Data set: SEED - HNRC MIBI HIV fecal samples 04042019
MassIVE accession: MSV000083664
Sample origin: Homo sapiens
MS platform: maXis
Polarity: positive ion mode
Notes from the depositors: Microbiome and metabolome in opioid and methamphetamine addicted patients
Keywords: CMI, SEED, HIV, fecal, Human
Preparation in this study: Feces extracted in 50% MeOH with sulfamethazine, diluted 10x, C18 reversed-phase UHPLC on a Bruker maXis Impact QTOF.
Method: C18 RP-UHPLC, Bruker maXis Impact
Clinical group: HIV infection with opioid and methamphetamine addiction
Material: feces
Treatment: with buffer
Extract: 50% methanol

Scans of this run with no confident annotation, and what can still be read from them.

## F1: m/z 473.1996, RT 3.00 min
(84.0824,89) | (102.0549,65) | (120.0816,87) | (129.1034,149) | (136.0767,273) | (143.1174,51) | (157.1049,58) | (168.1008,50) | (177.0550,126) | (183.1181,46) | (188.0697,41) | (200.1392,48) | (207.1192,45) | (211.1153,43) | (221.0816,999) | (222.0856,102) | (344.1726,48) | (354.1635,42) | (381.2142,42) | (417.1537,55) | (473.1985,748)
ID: Small ions: 136.0767 C8H10NO+, 129.1034 C6H13N2O+, 120.0816 C8H10N+, 102.0549 C4H8NO2+.

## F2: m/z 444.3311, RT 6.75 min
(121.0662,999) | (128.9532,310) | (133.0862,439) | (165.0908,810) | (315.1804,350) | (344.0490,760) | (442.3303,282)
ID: Tentative composition C24H46NO6+.

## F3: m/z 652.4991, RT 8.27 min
(89.0585,58) | (133.0872,56) | (177.1120,28) | (309.2796,999) <C20H37O2+> | (310.2842,239) | (335.2911,41) | (652.5073,29) <C34H70NO10+ (precursor)>
ID: [M+NH4]+ of C34H66O10; a weak lead is CCCCCCCCC=CCCCCCCCC(=O)OCCOCCOCCOCCOCCOCCOCCOCCO or something close to it. Class: Fatty Acyls.
Structure candidates for C34H66O10 [M+NH4]+, most likely first: CCCCCCCCC=CCCCCCCCC(=O)OCCOCCOCCOCCOCCOCCOCCOCCO 0.58; something else 0.42

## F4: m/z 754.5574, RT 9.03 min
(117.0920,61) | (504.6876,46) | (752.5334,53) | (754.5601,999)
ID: Tentative composition C44H77NNaO7+. This ion alone may not settle the call.
